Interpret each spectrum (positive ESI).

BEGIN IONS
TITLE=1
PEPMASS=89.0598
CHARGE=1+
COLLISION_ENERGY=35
70.5013 3
70.0179 5
69.3154 3
61.4132 4
61.0288 100 C2H5O2+ loss of C2H4
54.2044 3
53.2573 3
52.2669 3
51.2760 3
END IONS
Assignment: The ion is C4H9O2+. (p = 1.00). Retention time: 1.7 min.
Possible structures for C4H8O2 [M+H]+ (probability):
- Ethyl acetate, CCOC(C)=O, p=0.08
- Isopropyl formate, CC(C)OC=O, p=0.03
- none of these, p=0.89

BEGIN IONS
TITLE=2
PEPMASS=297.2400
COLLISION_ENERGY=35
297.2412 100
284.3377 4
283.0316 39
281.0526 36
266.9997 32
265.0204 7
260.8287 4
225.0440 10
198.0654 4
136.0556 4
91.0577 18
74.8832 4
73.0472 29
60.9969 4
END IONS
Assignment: The ion is C16H34NaO3+. Another ion of the same compound would help confirm this. Some main peaks are unassigned, so the spectrum may be mixed. The spectrum may be mixed. Retention time: 1.8 min.

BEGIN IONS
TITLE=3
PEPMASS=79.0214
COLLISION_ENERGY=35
79.0216 71 precursor
72.8614 6
63.9981 100
61.5276 6
61.0110 16 C2H5S+ loss of H2O
58.9143 7
END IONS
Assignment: [M+H]+ of C2H6OS; a weak lead is Dimethyl sulfoxide, C[S+](C)[O-] or something close to it. (p = 0.52). Retention time: 1.8 min.
Possible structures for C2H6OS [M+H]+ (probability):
- Dimethyl sulfoxide, C[S+](C)[O-], p=0.48
- 2-Mercaptoethanol, OCCS, p=0.17
- 1-sulfanylethanol, CC(O)S, p=0.04
- none of these, p=0.31

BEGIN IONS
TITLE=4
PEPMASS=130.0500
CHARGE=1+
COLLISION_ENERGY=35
130.0501 8 precursor
84.0449 100 C4H6NO+ loss of CH2O2
70.0734 3
69.0701 10
56.0497 13 C3H6N+ loss of C2H2O3
END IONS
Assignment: Ion C5H8NO3+, likely [M+H]+ of C5H7NO3; structure open. (p = 0.77). Retention time: 1.8 min.
Possible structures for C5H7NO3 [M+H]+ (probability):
- Pyroglutamic acid, O=C1CCC(C(=O)O)N1, p=0.34
- 4-Oxoproline, O=C1CNC(C(=O)O)C1, p=0.06
- 3-methyl-4-oxoazetidine-2-carboxylic acid, CC1C(=O)NC1C(=O)O, p=0.05
- none of these, p=0.55

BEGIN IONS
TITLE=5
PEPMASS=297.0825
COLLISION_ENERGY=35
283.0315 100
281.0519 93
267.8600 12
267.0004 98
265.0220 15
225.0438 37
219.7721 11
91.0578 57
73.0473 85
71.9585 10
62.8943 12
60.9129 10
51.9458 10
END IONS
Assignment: Likely iron adduct ion: FeC10H25O4S+. (p = 0.68) The spectrum may be mixed. Retention time: 1.8 min.

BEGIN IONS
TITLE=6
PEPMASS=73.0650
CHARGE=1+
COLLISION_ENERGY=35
73.0651 37 precursor
56.2958 15
55.5217 14
55.0547 100 C4H7+ loss of H2O
54.5256 16
53.7579 16
52.9913 13
END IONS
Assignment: The ion is C4H9O+. This scan alone may not settle the call. (p = 0.98). Retention time: 1.8 min.
Possible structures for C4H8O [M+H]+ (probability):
- 2-methylpropanal, CC(C)C=O, p=0.13
- Butanone, CCC(C)=O, p=0.07
- Butanal, CCCC=O, p=0.04
- none of these, p=0.76

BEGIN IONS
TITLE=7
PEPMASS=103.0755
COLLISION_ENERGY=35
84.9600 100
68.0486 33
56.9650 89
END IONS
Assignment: Best ion formula, uncertain: C5H11O2+. This scan alone may not settle the call. Some main peaks are unassigned, so the spectrum may be mixed. The spectrum may be mixed. Retention time: 1.8 min.

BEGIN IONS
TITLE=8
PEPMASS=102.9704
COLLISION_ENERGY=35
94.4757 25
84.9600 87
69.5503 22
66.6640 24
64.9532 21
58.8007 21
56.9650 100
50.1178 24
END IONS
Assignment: Likely inorganic or metal-containing ion. This scan alone may not settle the call. (p = 0.78). Retention time: 1.8 min.

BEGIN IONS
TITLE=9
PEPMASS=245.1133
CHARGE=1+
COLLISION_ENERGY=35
245.1144 11 precursor
148.0613 3
94.9211 2
70.0656 100 C4H8N+
END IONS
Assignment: Best ion formula, uncertain: C10H17N2O5+. (p = 0.71). Retention time: 1.9 min.
Possible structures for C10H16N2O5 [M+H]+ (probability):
- Prolylglutamic acid, O=C(O)CCC(NC(=O)C1CCCN1)C(=O)O, p=0.43
- none of these, p=0.57

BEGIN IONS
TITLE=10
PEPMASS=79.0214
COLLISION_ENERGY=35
79.0217 66 precursor
68.9275 7
67.4401 8
63.9981 100
62.7479 6
61.0109 18 C2H5S+ loss of H2O
54.1092 7
END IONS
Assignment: Ion C2H7OS+, likely [M+H]+ of C2H6OS; structure open. (p = 0.77). Retention time: 1.9 min.
Possible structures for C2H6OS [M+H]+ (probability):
- Dimethyl sulfoxide, C[S+](C)[O-], p=0.38
- 2-Mercaptoethanol, OCCS, p=0.10
- 1-sulfanylethanol, CC(O)S, p=0.04
- none of these, p=0.48

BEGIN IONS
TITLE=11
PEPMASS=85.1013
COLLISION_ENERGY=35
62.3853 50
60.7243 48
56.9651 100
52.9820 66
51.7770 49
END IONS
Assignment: Best ion formula, uncertain: C6H13+. This scan alone may not settle the call. Some main peaks are unassigned, so the spectrum may be mixed. The spectrum may be mixed. Retention time: 1.9 min.

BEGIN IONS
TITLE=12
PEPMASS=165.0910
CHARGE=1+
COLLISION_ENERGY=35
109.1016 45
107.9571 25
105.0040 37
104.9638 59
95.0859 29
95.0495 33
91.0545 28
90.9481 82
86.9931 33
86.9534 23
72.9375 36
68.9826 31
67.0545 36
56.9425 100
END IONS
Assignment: Best ion formula, uncertain: C10H13O2+. Some main peaks are unassigned, so the spectrum may be mixed. Retention time: 1.9 min.

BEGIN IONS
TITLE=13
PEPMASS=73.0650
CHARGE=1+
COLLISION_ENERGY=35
73.0651 56 precursor
59.3449 19
57.9314 19
55.0546 100 C4H7+ loss of H2O
53.6242 16
END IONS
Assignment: The ion is C4H9O+. This scan alone may not settle the call. (p = 0.98). Retention time: 1.9 min.
Possible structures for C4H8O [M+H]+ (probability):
- 2-methylpropanal, CC(C)C=O, p=0.32
- Butanone, CCC(C)=O, p=0.12
- Butanal, CCCC=O, p=0.09
- none of these, p=0.47

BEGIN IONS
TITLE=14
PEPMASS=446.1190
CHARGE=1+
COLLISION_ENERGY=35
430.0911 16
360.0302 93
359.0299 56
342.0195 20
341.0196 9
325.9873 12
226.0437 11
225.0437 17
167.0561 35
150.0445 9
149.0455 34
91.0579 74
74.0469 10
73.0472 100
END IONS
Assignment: Likely siloxane background ion. (p = 0.95). Retention time: 1.9 min.

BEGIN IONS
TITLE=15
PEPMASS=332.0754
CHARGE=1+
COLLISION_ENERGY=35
136.0623 100 C5H6N5+ protonated adenine
81.0339 17 C5H5O+
70.0655 2
END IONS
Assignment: Likely Deoxyadenosine monophosphate, Nc1ncnc2c1ncn2C1CC(O)C(COP(=O)(O)O)O1 (C10H14N5O6P, [M+H]+). (p = 0.74). Retention time: 1.9 min.
Possible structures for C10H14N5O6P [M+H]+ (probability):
- Deoxyadenosine monophosphate, Nc1ncnc2c1ncn2C1CC(O)C(COP(=O)(O)O)O1, p=0.74
- Nc1ncc2ncn(C3CC(O)C(COP(=O)(O)O)O3)c2n1, p=0.03
- none of these, p=0.23

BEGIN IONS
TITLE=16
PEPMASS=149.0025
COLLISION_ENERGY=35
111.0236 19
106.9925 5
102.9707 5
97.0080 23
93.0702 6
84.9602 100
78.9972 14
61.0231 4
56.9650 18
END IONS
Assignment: Likely calcium adduct ion: CaC5H5N2O+. (p = 0.70) The spectrum may be mixed. Retention time: 1.9 min.

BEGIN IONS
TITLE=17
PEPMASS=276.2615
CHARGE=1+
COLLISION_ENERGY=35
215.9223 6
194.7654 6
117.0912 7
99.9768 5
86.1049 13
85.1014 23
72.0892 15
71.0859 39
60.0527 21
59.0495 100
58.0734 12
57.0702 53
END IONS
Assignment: Ion C16H35O3+, likely [M+H]+ of C16H34O3; structure open. What was isolated is the M+1 isotope of that ion. (p = 0.92). Retention time: 1.9 min.

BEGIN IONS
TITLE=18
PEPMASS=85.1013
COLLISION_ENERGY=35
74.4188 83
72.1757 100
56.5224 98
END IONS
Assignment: Best ion formula, uncertain: C6H13+. This scan alone may not settle the call. Some main peaks are unassigned, so the spectrum may be mixed. The spectrum may be mixed. Retention time: 1.9 min.

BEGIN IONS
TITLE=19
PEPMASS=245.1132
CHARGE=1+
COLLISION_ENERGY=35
245.1138 8 precursor
199.9840 4
173.5474 9
92.7388 4
70.8513 4
70.0655 100 C4H8N+
65.5594 4
55.2664 4
END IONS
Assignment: Best ion formula, uncertain: C10H17N2O5+. This scan alone may not settle the call. (p = 0.81). Retention time: 1.9 min.
Possible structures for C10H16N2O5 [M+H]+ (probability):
- Prolylglutamic acid, O=C(O)CCC(NC(=O)C1CCCN1)C(=O)O, p=0.26
- none of these, p=0.74

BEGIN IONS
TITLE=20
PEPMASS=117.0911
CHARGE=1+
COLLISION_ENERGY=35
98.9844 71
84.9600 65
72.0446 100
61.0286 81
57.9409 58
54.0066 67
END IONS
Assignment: Ion C6H13O2+, likely [M+H]+ of C6H12O2; structure open. Some main peaks are unassigned, so the spectrum may be mixed. The spectrum may be mixed. Retention time: 2.0 min.

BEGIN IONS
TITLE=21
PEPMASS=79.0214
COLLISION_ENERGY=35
79.0216 93 precursor
65.0123 10
63.9981 100
62.0187 10
61.0109 17 C2H5S+ loss of H2O
END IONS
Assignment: [M+H]+ of C2H6OS: Dimethyl sulfoxide, C[S+](C)[O-]. (p = 0.90). Retention time: 2.0 min.
Possible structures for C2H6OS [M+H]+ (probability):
- Dimethyl sulfoxide, C[S+](C)[O-], p=0.90
- none of these, p=0.10

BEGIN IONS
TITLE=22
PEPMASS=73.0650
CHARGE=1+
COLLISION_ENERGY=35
73.0650 45 precursor
68.1268 13
66.5895 16
55.0546 100 C4H7+ loss of H2O
53.7823 12
51.7740 15
END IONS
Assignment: Ion C4H9O+, likely [M+H]+ of C4H8O; structure open. This scan alone may not settle the call. (p = 0.89). Retention time: 2.0 min.
Possible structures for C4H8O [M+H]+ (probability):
- 2-methylpropanal, CC(C)C=O, p=0.21
- 3-Buten-1-ol, C=CCCO, p=0.15
- Cyclobutanol, OC1CCC1, p=0.09
- Butanone, CCC(C)=O, p=0.09
- none of these, p=0.46

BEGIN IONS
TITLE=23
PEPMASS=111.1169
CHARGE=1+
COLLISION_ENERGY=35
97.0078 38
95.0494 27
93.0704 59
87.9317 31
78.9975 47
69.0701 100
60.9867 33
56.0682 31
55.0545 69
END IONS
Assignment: The ion is C8H15+. The spectrum may be mixed. Retention time: 2.0 min.

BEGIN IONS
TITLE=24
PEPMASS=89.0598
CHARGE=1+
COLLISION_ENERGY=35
81.1857 4
80.1800 4
61.0288 100 C2H5O2+ loss of C2H4
59.0413 4
57.8807 3
57.5310 3
53.1725 4
END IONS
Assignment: Ion C4H9O2+, likely [M+H]+ of C4H8O2; structure open. This scan alone may not settle the call. (p = 0.72). Retention time: 2.0 min.
Possible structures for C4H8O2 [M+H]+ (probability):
- Ethyl acetate, CCOC(C)=O, p=0.48
- Isopropyl formate, CC(C)OC=O, p=0.07
- none of these, p=0.45

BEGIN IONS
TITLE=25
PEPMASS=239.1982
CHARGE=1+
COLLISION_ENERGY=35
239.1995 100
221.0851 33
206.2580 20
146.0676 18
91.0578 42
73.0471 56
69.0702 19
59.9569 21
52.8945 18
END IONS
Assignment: Likely siloxane background ion. This scan alone may not settle the call. (p = 0.93). Retention time: 2.0 min.

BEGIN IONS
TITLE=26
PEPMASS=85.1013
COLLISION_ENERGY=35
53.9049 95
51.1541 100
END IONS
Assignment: Best ion formula, uncertain: C6H13+. This scan alone may not settle the call. Some main peaks are unassigned, so the spectrum may be mixed. The spectrum may be mixed. Retention time: 2.0 min.

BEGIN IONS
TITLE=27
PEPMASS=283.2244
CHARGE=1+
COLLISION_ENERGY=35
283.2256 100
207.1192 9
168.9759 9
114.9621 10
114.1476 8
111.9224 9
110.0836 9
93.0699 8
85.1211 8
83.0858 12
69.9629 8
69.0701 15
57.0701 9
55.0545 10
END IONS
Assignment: The ion is C15H32NaO3+. Another ion of the same compound would help confirm this. Retention time: 2.0 min.

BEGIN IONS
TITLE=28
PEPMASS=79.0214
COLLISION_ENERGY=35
79.0217 75 precursor
73.2904 9
67.4482 9
63.9981 100
61.0110 16 C2H5S+ loss of H2O
59.7766 8
57.4957 8
END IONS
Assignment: [M+H]+ of C2H6OS: Dimethyl sulfoxide, C[S+](C)[O-]. (p = 0.90). Retention time: 2.0 min.
Possible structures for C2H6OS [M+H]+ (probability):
- Dimethyl sulfoxide, C[S+](C)[O-], p=0.90
- none of these, p=0.10

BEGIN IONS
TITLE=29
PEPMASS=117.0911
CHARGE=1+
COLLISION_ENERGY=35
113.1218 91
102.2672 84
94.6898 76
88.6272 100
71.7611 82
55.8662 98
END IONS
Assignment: The ion is C6H13O2+. This scan alone may not settle the call. Some main peaks are unassigned, so the spectrum may be mixed. Retention time: 2.0 min.

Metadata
Organism: Vibrio cholerae
Mass spectrometer: Thermo Fusion Orbitrap
Material: bacterial cells
Strain: N16961 background
Method: rp pos
Run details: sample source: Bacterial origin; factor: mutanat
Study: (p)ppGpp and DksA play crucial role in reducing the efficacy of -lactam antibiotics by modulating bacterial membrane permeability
